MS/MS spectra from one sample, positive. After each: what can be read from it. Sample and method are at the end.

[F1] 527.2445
164.108:13[C10H14NO+] 196.133:21[C11H18NO2+] 203.139:14[C9H19N2O3+] 230.140:13[C11H20NO4+] 281.149:100[C14H21N2O4+] 282.154:19 311.161:19 329.169:25[C15H25N2O6+] 337.104:19 347.182:20[C15H27N2O7+]
Annotation: C21H39N2O13+; most likely C21H38N2O13 as [M+H]+. No structure assigned. A better scan would help confirm this. Eluted at 0.4 min.

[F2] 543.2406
164.107:14[C10H14NO+] 196.134:17[C11H18NO2+] 219.134:12[C9H19N2O4+] 230.138:10[C11H20NO4+] 297.144:100[C14H21N2O5+] 298.148:17 327.155:19 345.166:25[C15H25N2O7+] 363.177:17[C15H27N2O8+] 365.106:13
Annotation: Best ion formula, uncertain: C21H39N2O14+. Eluted at 0.4 min.

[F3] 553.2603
230.138:23[C11H20NO4+] 307.165:62 309.181:100[C16H25N2O4+] 310.186:17 339.191:21[C17H27N2O5+] 355.187:26[C17H27N2O6+] 373.197:21[C17H29N2O7+] 392.190:14[C17H30NO9+] 517.238:22[C23H37N2O11+ (2 H2O lost)] 535.254:13[C23H39N2O12+ (H2O lost)]
Annotation: Best ion formula, uncertain: C23H41N2O13+. Eluted at 1.1 min.

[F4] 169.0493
68.998:17[C3HO2+] 84.959:5 96.020:5 98.036:5 111.008:100[C5H3O3+ (C3H6O lost)] 111.046:5[C6H7O2+ (C2H2O2 lost)] 112.009:7 126.032:26 127.040:5[C6H7O3+ (C2H2O lost)] 141.054:40[C7H9O3+ (CO lost)]
Annotation: Tentatively 2,6-Dimethoxyquinone, COC1=CC(=O)C=C(OC)C1=O (C8H8O4, [M+H]+). Eluted at 1.7 min.
Chance of each structure for C8H8O4 [M+H]+: 2,6-Dimethoxyquinone, COC1=CC(=O)C=C(OC)C1=O: 60% | 2,5-Dimethoxy-1,4-benzoquinone, COC1=CC(=O)C(OC)=CC1=O: 14% | 4,5-dimethoxycyclohexa-3,5-diene-1,2-dione, COC1=CC(=O)C(=O)C=C1OC: 5% | 3,5-dimethoxycyclohexa-3,5-diene-1,2-dione, COC1=CC(=O)C(=O)C(OC)=C1: 4% | none of these: 17%

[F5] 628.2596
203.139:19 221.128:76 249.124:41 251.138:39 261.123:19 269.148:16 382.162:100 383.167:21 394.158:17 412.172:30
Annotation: No confident formula. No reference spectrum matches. Eluted at 0.5 min.

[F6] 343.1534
105.033:100[C7H5O+] 163.075:82[C10H11O2+] 164.078:8 181.083:14 183.098:24 233.070:4
Annotation: Tentatively Di(propylene glycol) dibenzoate, CC(COCC(C)OC(=O)c1ccccc1)OC(=O)c1ccccc1 (C20H22O5, [M+H]+). A better scan would help confirm this. Eluted at 1.2 min.
Chance of each structure for C20H22O5 [M+H]+: Di(propylene glycol) dibenzoate, CC(COCC(C)OC(=O)c1ccccc1)OC(=O)c1ccccc1: 55% | 3-(3-benzoyloxypropoxy)propyl benzoate, O=C(OCCCOCCCOC(=O)c1ccccc1)c1ccccc1: 16% | 2-(2-benzoyloxypropoxy)propyl benzoate, CC(COC(=O)c1ccccc1)OCC(C)OC(=O)c1ccccc1: 10% | 3-(2-benzoyloxypropoxy)propyl benzoate, CC(COCCCOC(=O)c1ccccc1)OC(=O)c1ccccc1: 8% | none of these: 11%

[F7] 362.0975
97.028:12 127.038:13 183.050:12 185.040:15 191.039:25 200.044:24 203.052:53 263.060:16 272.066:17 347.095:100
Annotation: Neutral losses: C6H10O5 to 200.044. No confident formula. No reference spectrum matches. Eluted at 0.3 min.

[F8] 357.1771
84.045:26[C4H6NO+] 86.095:28[C5H12N+] 105.033:37[C7H5O+] 133.061:64[C4H9N2O3+] 163.075:33[C10H11O2+] 197.128:100[C10H17N2O2+] 199.063:29 217.075:69 235.086:26 245.069:38
Annotation: C15H25N4O6+; most likely C15H24N4O6 as [M+H]+. No structure assigned. Eluted at 1.1 min.

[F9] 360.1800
105.033:73[C7H5O+] 106.040:5 123.041:4 128.106:20 141.102:7 144.105:6 163.075:100[C10H11O2+] 187.108:5 225.110:6[C12H17O4+] 260.109:7[C18H14NO+]
Annotation: Tentatively Di(propylene glycol) dibenzoate, CC(COCC(C)OC(=O)c1ccccc1)OC(=O)c1ccccc1 (C20H22O5, [M+NH4]+). Eluted at 0.9 min.
Chance of each structure for C20H22O5 [M+NH4]+: Di(propylene glycol) dibenzoate, CC(COCC(C)OC(=O)c1ccccc1)OC(=O)c1ccccc1: 60% | 2-(2-benzoyloxypropoxy)propyl benzoate, CC(COC(=O)c1ccccc1)OCC(C)OC(=O)c1ccccc1: 14% | 2-(1-benzoyloxypropan-2-yloxy)propyl benzoate, CC(COC(=O)c1ccccc1)OC(C)COC(=O)c1ccccc1: 6% | 3-(3-benzoyloxypropoxy)propyl benzoate, O=C(OCCCOCCCOC(=O)c1ccccc1)c1ccccc1: 4% | none of these: 16%

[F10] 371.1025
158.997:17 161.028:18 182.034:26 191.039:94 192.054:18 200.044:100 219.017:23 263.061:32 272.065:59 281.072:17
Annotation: Neutral losses: C6H12O6 to 191.039. No confident formula. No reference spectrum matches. Eluted at 0.3 min.

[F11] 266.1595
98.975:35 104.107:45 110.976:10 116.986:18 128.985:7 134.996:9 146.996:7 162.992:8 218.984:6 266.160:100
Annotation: Tentatively C[N+](C)(C)CCOC1OC(CO)C(O)C(O)C1O or a related isomer (C11H24NO6, [M]+). Eluted at 0.2 min.

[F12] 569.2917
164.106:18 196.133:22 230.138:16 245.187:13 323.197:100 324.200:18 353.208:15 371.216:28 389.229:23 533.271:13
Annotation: Neutral losses: 2 H2O to 533.271, C6H12O6 to 389.229, C12H20O10 to 245.187. Formula candidates: C28H45N2O8S+ (score 0.19, explains 100%). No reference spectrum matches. Eluted at 1.9 min.

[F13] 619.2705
136.075:25[C8H10NO+] 295.164:29[C15H23N2O4+] 297.144:31[C14H21N2O5+] 373.176:100 374.177:26 403.185:27 421.197:36 477.989:33 540.007:79 558.017:28
Annotation: Best ion formula, uncertain: C27H43N2O14+. Eluted at 1.7 min.

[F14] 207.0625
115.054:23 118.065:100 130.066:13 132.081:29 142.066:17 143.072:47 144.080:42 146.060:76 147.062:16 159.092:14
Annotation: No confident formula. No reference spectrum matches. Eluted at 0.9 min.

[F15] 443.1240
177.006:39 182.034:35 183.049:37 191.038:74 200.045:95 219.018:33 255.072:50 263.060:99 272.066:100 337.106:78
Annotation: Neutral losses: C6H12O6 to 263.060. Formula candidates: C17H23N4O8S+ (score 0.09, explains 100%). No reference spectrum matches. Eluted at 0.3 min.

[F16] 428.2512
84.081:12[C5H10N+] 86.097:10[C5H12N+] 98.098:20[C6H12N+] 101.070:13[C4H9N2O+] 127.123:12[C7H15N2+] 155.119:69[C8H15N2O+] 169.133:44[C9H17N2O+] 183.112:100[C9H15N2O2+] 184.113:11 223.093:12[C7H15N2O6+]
Annotation: C19H34N5O6+; most likely C19H33N5O6 as [M+H]+. No structure assigned. Eluted at 1.8 min.

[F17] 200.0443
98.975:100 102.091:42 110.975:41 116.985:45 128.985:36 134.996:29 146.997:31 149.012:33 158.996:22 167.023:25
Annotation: Likely calcium adduct ion: CaC3H14NO6+. Eluted at 0.3 min.

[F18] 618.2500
230.117:12[C14H16NO2+] 294.145:16[C14H20N3O4+] 372.156:100 373.159:21 384.156:21 402.166:50 420.179:14 477.987:15 540.010:38 558.014:15
Annotation: Best ion formula, uncertain: C26H40N3O14+. Eluted at 0.5 min.

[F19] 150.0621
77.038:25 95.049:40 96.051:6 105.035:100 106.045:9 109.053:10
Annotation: Ion formula C9H9O2+; adduct and structure open. The selected precursor is its M+1 isotope peak. Eluted at 1.6 min.

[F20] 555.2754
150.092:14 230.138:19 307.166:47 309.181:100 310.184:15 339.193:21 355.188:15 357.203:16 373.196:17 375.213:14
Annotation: Neutral losses: C6H12O6 to 375.213. No confident formula. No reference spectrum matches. Eluted at 1.1 min.

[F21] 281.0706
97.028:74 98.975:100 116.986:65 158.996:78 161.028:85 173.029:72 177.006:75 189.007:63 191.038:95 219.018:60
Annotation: No confident formula. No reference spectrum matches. Eluted at 0.3 min.

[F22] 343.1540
105.034:100[C7H5O+] 106.038:4 139.039:6[C7H7O3+] 163.076:78[C10H11O2+] 164.080:12 181.050:11[C9H9O4+] 257.071:4
Annotation: Tentatively Di(propylene glycol) dibenzoate, CC(COCC(C)OC(=O)c1ccccc1)OC(=O)c1ccccc1 (C20H22O5, [M+H]+). Eluted at 1.7 min.
Chance of each structure for C20H22O5 [M+H]+: Di(propylene glycol) dibenzoate, CC(COCC(C)OC(=O)c1ccccc1)OC(=O)c1ccccc1: 60% | 2-(2-benzoyloxypropoxy)propyl benzoate, CC(COC(=O)c1ccccc1)OCC(C)OC(=O)c1ccccc1: 11% | 3-(3-benzoyloxypropoxy)propyl benzoate, O=C(OCCCOCCCOC(=O)c1ccccc1)c1ccccc1: 10% | 2-(1-benzoyloxypropan-2-yloxy)propyl benzoate, CC(COC(=O)c1ccccc1)OC(C)COC(=O)c1ccccc1: 9% | none of these: 10%

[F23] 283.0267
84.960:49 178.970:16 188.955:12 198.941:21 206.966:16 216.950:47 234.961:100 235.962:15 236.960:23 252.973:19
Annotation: Likely inorganic or metal-containing ion. Eluted at 0.2 min.

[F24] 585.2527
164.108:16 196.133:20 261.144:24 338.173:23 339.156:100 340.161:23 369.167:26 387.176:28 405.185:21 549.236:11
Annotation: Neutral losses: C6H12O6 to 405.185, C12H20O10 to 261.144. No confident formula. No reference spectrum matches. Eluted at 0.4 min.

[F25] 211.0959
77.039:7[C6H5+ phenyl] 84.959:18 95.050:18[C6H7O+] 105.034:100[C7H5O+ benzoyl] 106.036:6 149.061:34[C9H9O2+ from *CCOC(=O)c1ccccc1] 181.036:8 199.045:40 200.046:8 201.044:6
Annotation: [M+H]+ of C11H14O4, probably 2-(2-Hydroxyethoxy)ethyl benzoate, O=C(OCCOCCO)c1ccccc1. Eluted at 0.2 min.
Chance of each structure for C11H14O4 [M+H]+: 2-(2-Hydroxyethoxy)ethyl benzoate, O=C(OCCOCCO)c1ccccc1: 75% | none of these: 25%

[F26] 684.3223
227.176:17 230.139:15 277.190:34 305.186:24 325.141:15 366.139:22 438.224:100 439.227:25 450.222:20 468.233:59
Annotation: Formula candidates: C28H50N3O16+ (score 0.18, explains 96%). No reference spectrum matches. Eluted at 1.4 min.

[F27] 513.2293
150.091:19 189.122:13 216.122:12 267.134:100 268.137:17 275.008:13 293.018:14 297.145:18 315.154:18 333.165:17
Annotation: Neutral losses: C6H12O6 to 333.165, C12H20O10 to 189.122. No confident formula. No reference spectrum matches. Eluted at 0.3 min.

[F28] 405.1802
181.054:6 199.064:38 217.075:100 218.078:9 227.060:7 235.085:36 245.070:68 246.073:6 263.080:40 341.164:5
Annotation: Formula candidates: C16H29N4O6S+ (score 0.10, explains 100%). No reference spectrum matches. Eluted at 1.0 min.

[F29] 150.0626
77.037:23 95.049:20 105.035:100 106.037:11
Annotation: Ion formula C9H9O2+; adduct and structure open. The selected precursor is its M+1 isotope peak. Eluted at 0.7 min.

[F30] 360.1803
105.033:100[C7H5O+] 163.075:96[C10H11O2+] 164.076:9 181.019:6 181.051:8[C9H9O4+] 199.029:13 217.037:35 235.049:42 259.046:6 267.055:6
Annotation: Best ion formula, uncertain: C20H26NO5+. Eluted at 2.0 min.

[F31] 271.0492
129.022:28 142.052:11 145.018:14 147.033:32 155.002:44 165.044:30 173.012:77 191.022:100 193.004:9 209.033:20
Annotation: Likely metal adduct ion. Eluted at 0.5 min.

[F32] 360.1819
102.090:15 105.033:74[C7H5O+] 128.107:5 163.075:100[C10H11O2+] 164.078:13 191.024:5 285.064:6
Annotation: Tentatively Di(propylene glycol) dibenzoate, CC(COCC(C)OC(=O)c1ccccc1)OC(=O)c1ccccc1 (C20H22O5, [M+NH4]+). Eluted at 1.4 min.
Chance of each structure for C20H22O5 [M+NH4]+: Di(propylene glycol) dibenzoate, CC(COCC(C)OC(=O)c1ccccc1)OC(=O)c1ccccc1: 62% | 2-(2-benzoyloxypropoxy)propyl benzoate, CC(COC(=O)c1ccccc1)OCC(C)OC(=O)c1ccccc1: 14% | 2-(1-benzoyloxypropan-2-yloxy)propyl benzoate, CC(COC(=O)c1ccccc1)OC(C)COC(=O)c1ccccc1: 6% | 3-(3-benzoyloxypropoxy)propyl benzoate, O=C(OCCCOCCCOC(=O)c1ccccc1)c1ccccc1: 4% | none of these: 14%

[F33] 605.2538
150.090:11[C9H12NO+] 182.117:18[C10H16NO2+] 281.149:15[C14H21N2O4+] 359.129:29[C11H23N2O11+] 359.160:100 360.164:19 389.171:23 407.180:23[C20H27N2O7+] 425.192:21[C20H29N2O8+] 569.233:11[C26H37N2O12+ (2 H2O lost)]
Annotation: C26H41N2O14+; most likely C26H40N2O14 as [M+H]+. No structure assigned. Eluted at 0.5 min.
Chance of each structure for C26H40N2O14 [M+H]+: CC(C)C(NCC1(O)OCC(O)C(OC2OC(CO)C(O)C(O)C2O)C1O)C(=O)NC(Cc1ccc(O)cc1)C(=O)O (in silico): 13% | CC(C)C(NCC(=O)C(O)C(OC1OC(CO)C(O)C(O)C1O)C(O)CO)C(=O)NC(Cc1ccc(O)cc1)C(=O)O (in silico): 4% | none of these: 83%

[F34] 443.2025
150.091:50[C9H12NO+] 180.103:16[C10H14NO2+] 182.080:11[C9H12NO3+] 182.118:21[C10H16NO2+] 198.112:41[C10H16NO3+] 216.123:100[C10H18NO4+] 359.160:75[C19H23N2O5+ (CH8O4 lost)] 360.164:17 389.171:14[C20H25N2O6+ (3 H2O lost)] 407.183:38[C20H27N2O7+ (2 H2O lost)]
Annotation: C20H31N2O9+; most likely C20H30N2O9 as [M+H]+. No structure assigned. Eluted at 0.6 min.
Chance of each structure for C20H30N2O9 [M+H]+: CC(C)C(NCC1(O)OCC(O)C(O)C1O)C(=O)NC(Cc1ccc(O)cc1)C(=O)O: 18% | CC(C)C(NCC(=O)C(O)C(O)C(O)CO)C(=O)NC(Cc1ccc(O)cc1)C(=O)O (in silico): 10% | none of these: 72%

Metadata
Sample origin: Homo sapiens
MS platform: maXis
Preparation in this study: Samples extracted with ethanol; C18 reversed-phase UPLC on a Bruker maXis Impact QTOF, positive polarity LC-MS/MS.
Clinical group: healthy late preterm infant
Method: C18 RP-UPLC maXis Impact positive mode
Material: feces
